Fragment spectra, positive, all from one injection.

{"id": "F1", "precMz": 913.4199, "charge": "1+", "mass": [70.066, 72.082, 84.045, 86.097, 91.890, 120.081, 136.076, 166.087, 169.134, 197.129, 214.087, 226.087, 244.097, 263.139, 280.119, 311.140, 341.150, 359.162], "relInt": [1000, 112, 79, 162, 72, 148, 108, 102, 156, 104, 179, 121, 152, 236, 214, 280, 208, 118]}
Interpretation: Tentative composition C44H61N6O15+. Estimated probability 0.68. Eluted at 5.3 min.

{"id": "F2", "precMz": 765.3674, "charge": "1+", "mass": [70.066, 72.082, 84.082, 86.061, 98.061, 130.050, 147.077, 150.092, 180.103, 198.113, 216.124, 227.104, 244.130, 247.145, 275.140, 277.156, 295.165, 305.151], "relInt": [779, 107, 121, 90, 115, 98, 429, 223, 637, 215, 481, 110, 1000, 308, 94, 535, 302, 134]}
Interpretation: Tentative composition C35H53N6O13+. Estimated probability 0.56. Eluted at 3.2 min.

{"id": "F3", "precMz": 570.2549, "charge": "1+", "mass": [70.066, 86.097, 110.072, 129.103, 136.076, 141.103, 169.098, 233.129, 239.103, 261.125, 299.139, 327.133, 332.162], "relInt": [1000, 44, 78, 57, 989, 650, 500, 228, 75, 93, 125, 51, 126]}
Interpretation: Low-mass fragments fit 169.098 C8H13N2O2+, 141.103 C7H13N2O+, 136.076 C8H10NO+, 129.103 C6H13N2O+, 110.072 C5H8N3+. Possible markers: 136.076 (tyrosine immonium). Eluted at 2.8 min.

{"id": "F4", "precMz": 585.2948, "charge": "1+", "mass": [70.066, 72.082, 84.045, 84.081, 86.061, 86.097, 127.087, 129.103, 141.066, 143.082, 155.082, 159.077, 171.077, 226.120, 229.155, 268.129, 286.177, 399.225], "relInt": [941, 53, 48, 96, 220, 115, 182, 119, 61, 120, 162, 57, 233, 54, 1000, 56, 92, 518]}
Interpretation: Low-mass fragments fit 171.077 C7H11N2O3+, 143.082 C6H11N2O2+, 129.103 C6H13N2O+, 127.087 C6H11N2O+, 86.061 C4H8NO+. Eluted at 2.6 min.

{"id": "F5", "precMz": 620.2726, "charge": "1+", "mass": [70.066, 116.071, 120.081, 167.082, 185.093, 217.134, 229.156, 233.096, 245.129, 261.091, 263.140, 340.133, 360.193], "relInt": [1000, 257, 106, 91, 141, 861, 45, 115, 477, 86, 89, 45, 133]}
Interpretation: Low-mass fragments fit 167.082 C8H11N2O2+, 120.081 C8H10N+, 116.071 C5H10NO2+. Eluted at 5.4 min.

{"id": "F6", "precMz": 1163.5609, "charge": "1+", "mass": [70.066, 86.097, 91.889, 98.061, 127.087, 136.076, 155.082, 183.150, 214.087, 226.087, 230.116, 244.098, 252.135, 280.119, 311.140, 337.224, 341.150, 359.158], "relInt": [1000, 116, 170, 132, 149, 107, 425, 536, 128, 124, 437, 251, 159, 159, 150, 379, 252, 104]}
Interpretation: Low-mass fragments fit 155.082 C7H11N2O2+, 136.076 C8H10NO+, 127.087 C6H11N2O+, 86.097 C5H12N+. Eluted at 5.6 min.

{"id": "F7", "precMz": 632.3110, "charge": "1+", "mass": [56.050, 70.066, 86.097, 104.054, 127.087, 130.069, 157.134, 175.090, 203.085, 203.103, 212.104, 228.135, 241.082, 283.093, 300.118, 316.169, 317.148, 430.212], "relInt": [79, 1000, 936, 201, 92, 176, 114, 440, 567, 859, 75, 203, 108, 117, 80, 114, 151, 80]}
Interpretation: C26H46N7O9S+; most likely C26H45N7O9S as [M+H]+. No structure assigned. This scan alone may not settle the call. Estimated probability 0.83. Eluted at 3.0 min.

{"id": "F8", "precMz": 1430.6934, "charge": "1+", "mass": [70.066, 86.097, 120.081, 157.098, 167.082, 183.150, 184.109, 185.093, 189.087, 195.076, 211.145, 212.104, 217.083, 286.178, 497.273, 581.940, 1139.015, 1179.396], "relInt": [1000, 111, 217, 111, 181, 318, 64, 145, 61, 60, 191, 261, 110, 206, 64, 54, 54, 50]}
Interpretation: Low-mass fragments fit 167.082 C8H11N2O2+, 157.098 C7H13N2O2+, 120.081 C8H10N+, 86.097 C5H12N+. Possible markers: 120.081 (phenylalanine immonium). Eluted at 6.0 min.

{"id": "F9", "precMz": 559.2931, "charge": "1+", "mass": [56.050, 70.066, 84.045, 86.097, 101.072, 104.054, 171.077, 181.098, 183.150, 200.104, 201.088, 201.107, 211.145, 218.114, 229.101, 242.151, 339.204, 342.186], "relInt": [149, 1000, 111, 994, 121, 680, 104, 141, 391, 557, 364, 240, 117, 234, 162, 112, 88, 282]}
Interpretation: [M+H]+ of C24H42N6O7S; a weak lead is CCC(C)C(NC(=O)C1CCCN1C(=O)C(N)CCSC)C(=O)NC(CCC(N)=O)C(=O)NC(C)C(=O)O or something close to it. Class: Polypeptides. Estimated probability 0.52. Eluted at 3.5 min.
Candidates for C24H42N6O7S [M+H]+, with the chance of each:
- CCC(C)C(NC(=O)C1CCCN1C(=O)C(N)CCSC)C(=O)NC(CCC(N)=O)C(=O)NC(C)C(=O)O 0.28
- none of these 0.72

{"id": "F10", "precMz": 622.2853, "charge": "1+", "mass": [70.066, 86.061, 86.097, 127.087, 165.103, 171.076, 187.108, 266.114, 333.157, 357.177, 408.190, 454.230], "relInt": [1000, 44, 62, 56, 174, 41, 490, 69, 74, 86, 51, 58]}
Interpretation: C27H40N7O10+; most likely C27H39N7O10 as [M+H]+. No structure assigned. Estimated probability 0.89. Eluted at 3.0 min.
Candidates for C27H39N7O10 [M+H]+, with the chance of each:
- CC(NC(=O)C1CCCN1C(=O)CNC(=O)C1CC(O)CN1C(=O)C1CCCN1C(=O)CNC(=O)C1CCC(=O)N1)C(=O)O (in silico) 0.18
- none of these 0.82

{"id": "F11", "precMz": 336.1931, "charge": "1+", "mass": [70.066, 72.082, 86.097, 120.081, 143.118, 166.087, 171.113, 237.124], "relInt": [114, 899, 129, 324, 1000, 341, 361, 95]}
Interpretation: [M+H]+ of C17H25N3O4; a weak lead is Ala-Val-Phe, CC(N)C(=O)NC(C(=O)NC(Cc1ccccc1)C(=O)O)C(C)C or something close to it. Class: Polypeptides. Estimated probability 0.53. Eluted at 3.4 min.
Candidates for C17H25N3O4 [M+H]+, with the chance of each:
- Ala-Val-Phe, CC(N)C(=O)NC(C(=O)NC(Cc1ccccc1)C(=O)O)C(C)C 0.25
- Val-Ala-Phe, CC(NC(=O)C(N)C(C)C)C(=O)NC(Cc1ccccc1)C(=O)O 0.07
- none of these 0.68

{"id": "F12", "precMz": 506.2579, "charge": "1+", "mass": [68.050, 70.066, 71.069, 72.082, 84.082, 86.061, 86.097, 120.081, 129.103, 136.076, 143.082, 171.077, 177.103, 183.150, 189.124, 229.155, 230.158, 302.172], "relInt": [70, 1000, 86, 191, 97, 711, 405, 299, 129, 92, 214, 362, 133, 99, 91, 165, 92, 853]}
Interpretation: Low-mass fragments fit 171.077 C7H11N2O3+, 143.082 C6H11N2O2+, 120.081 C8H10N+, 86.097 C5H12N+, 86.061 C4H8NO+. Possible markers: 120.081 (phenylalanine immonium), 86.097 (leucine or isoleucine immonium). Eluted at 5.0 min.

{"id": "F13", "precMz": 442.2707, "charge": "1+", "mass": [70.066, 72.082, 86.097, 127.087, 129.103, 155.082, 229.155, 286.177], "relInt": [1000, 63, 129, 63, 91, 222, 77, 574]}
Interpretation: Low-mass fragments fit 155.082 C7H11N2O2+, 129.103 C6H13N2O+, 127.087 C6H11N2O+, 86.097 C5H12N+. Eluted at 4.2 min.

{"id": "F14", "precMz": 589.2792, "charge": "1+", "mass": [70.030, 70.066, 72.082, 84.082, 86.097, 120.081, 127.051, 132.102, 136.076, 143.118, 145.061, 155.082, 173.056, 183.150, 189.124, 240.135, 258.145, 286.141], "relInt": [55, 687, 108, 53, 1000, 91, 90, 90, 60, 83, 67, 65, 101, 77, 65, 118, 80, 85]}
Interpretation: Low-mass fragments fit 173.056 C6H9N2O4+, 132.102 C6H14NO2+, 127.051 C5H7N2O2+, 120.081 C8H10N+, 86.097 C5H12N+. Possible markers: 86.097 (leucine or isoleucine immonium). Eluted at 5.2 min.

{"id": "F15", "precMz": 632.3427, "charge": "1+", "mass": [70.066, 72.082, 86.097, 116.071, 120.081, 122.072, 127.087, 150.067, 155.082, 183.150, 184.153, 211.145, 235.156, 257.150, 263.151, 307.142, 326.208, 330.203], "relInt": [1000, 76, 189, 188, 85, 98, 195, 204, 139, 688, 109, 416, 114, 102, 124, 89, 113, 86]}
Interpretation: Low-mass fragments fit 155.082 C7H11N2O2+, 127.087 C6H11N2O+, 122.072 C6H8N3+, 116.071 C5H10NO2+, 86.097 C5H12N+. Possible markers: 86.097 (leucine or isoleucine immonium). Eluted at 5.0 min.

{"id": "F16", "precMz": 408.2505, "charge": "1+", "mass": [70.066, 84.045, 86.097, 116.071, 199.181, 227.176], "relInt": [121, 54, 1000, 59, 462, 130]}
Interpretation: [M+H]+ of C21H33N3O5; a weak lead is Ile-Ile-Tyr, CCC(C)C(N)C(=O)NC(C(=O)NC(Cc1ccc(O)cc1)C(=O)O)C(C)CC or something close to it. Class: Polypeptides. Estimated probability 0.52. Eluted at 3.7 min.
Candidates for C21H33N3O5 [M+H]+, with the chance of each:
- Ile-Ile-Tyr, CCC(C)C(N)C(=O)NC(C(=O)NC(Cc1ccc(O)cc1)C(=O)O)C(C)CC 0.14
- Ile-Leu-Tyr, CCC(C)C(N)C(=O)NC(CC(C)C)C(=O)NC(Cc1ccc(O)cc1)C(=O)O 0.08
- Leu-Leu-Tyr, CC(C)CC(N)C(=O)NC(CC(C)C)C(=O)NC(Cc1ccc(O)cc1)C(=O)O 0.06
- Leu-Ile-Tyr, CCC(C)C(NC(=O)C(N)CC(C)C)C(=O)NC(Cc1ccc(O)cc1)C(=O)O 0.06
- none of these 0.66

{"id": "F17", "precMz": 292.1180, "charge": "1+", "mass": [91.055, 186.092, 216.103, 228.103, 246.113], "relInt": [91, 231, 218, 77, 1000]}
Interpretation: Precursor loses CH2O2 to 246.113. C15H18NO5+; most likely C15H17NO5 as [M+H]+. No structure assigned. Estimated probability 0.86. Eluted at 5.4 min.

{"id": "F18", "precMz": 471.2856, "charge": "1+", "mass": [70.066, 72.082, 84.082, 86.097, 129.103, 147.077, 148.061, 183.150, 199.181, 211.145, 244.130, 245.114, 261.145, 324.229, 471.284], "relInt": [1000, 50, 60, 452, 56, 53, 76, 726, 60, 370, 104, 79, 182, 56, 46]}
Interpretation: Low-mass fragments fit 148.061 C5H10NO4+, 147.077 C5H11N2O3+, 129.103 C6H13N2O+, 86.097 C5H12N+, 84.082 C5H10N+. Possible markers: 86.097 (leucine or isoleucine immonium). Eluted at 3.3 min.

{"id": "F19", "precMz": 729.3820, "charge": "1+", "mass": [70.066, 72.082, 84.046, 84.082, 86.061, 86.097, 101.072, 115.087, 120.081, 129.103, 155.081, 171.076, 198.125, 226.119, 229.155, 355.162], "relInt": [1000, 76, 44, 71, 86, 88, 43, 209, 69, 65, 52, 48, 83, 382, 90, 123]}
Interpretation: Low-mass fragments fit 120.081 C8H10N+, 115.087 C5H11N2O+, 86.097 C5H12N+, 86.061 C4H8NO+, 84.082 C5H10N+. Eluted at 3.6 min.

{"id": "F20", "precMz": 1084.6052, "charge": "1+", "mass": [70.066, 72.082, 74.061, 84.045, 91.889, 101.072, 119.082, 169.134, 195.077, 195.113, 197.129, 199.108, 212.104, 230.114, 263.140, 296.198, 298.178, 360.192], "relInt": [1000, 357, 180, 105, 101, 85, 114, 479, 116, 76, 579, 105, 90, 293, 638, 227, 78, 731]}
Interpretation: Tentative composition C52H82N11O14+. Estimated probability 0.63. Eluted at 6.0 min.
Candidates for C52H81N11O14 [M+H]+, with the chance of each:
- CC(C)C(NC(=O)C(NC(=O)C1CCCN1C(=O)C(NC(=O)C(CCC(N)=O)NC(=O)C(N)C(C)O)C(C)O)C(C)C)C(=O)NC(C(=O)N1CCCC1C(=O)N1CCCC1C(=O)NC(Cc1ccccc1)C(=O)O)C(C)C 0.28
- none of these 0.72

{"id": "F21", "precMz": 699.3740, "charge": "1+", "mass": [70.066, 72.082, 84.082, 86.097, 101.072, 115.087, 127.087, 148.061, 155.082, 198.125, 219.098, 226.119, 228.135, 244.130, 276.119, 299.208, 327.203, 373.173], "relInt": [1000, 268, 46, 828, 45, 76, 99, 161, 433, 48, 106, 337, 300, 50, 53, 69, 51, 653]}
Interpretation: Low-mass fragments fit 155.082 C7H11N2O2+, 148.061 C5H10NO4+, 127.087 C6H11N2O+, 115.087 C5H11N2O+, 86.097 C5H12N+. Possible markers: 86.097 (leucine or isoleucine immonium). Eluted at 4.1 min.

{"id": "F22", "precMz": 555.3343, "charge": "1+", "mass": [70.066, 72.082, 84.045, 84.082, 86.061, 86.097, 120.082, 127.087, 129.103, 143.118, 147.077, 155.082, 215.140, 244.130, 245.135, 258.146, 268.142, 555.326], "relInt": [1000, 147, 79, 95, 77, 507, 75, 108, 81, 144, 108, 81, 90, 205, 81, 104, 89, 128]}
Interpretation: Low-mass fragments fit 147.077 C5H11N2O3+, 143.118 C7H15N2O+, 127.087 C6H11N2O+, 86.097 C5H12N+, 84.082 C5H10N+. Possible markers: 86.097 (leucine or isoleucine immonium). Eluted at 3.5 min.

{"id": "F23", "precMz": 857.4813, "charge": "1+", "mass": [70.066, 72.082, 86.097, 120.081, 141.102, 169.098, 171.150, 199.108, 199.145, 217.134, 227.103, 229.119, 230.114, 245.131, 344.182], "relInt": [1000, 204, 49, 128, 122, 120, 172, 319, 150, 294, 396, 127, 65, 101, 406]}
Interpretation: Tentative composition C42H65N8O11+. This scan alone may not settle the call. Estimated probability 0.90. Eluted at 5.8 min.

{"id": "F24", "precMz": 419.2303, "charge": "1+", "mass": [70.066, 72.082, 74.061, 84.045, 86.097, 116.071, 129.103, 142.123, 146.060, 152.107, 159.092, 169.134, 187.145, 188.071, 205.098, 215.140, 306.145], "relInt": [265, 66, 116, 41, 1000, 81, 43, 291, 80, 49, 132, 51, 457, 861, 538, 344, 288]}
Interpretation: [M+H]+ of C21H30N4O5; a weak lead is CCC(C)C(N)C(=O)NC(C(=O)NC(Cc1c[nH]c2ccccc12)C(=O)O)C(C)O or something close to it. Class: Polypeptides. Estimated probability 0.52. Eluted at 4.7 min.
Candidates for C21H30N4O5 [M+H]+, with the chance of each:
- CCC(C)C(N)C(=O)NC(C(=O)NC(Cc1c[nH]c2ccccc12)C(=O)O)C(C)O 0.34
- CCC(C)C(NC(=O)C(N)C(C)O)C(=O)NC(Cc1c[nH]c2ccccc12)C(=O)O 0.03
- none of these 0.63

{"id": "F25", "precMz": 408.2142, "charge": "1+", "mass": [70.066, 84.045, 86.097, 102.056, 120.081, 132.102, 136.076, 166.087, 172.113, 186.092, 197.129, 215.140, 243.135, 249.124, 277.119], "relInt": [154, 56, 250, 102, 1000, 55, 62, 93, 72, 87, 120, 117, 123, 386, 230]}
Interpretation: [M+H]+ of C20H29N3O6; a weak lead is Glu-Ile-Phe, CCC(C)C(NC(=O)C(N)CCC(=O)O)C(=O)NC(Cc1ccccc1)C(=O)O or something close to it. Class: Polypeptides. Estimated probability 0.52. Eluted at 4.9 min.
Candidates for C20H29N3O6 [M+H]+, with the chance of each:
- Glu-Phe-Ile, CCC(C)C(NC(=O)C(Cc1ccccc1)NC(=O)C(N)CCC(=O)O)C(=O)O 0.10
- Glu-Ile-Phe, CCC(C)C(NC(=O)C(N)CCC(=O)O)C(=O)NC(Cc1ccccc1)C(=O)O 0.07
- none of these 0.83

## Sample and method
Mass spectrometer: Q Exactive
Sample metadata: run type: medium control; time: 24 h; extract: methanol-water 1:1; treatment: chemical mixture added; method: C18 reverse phase, positive ESI, Q Exactive
Dataset: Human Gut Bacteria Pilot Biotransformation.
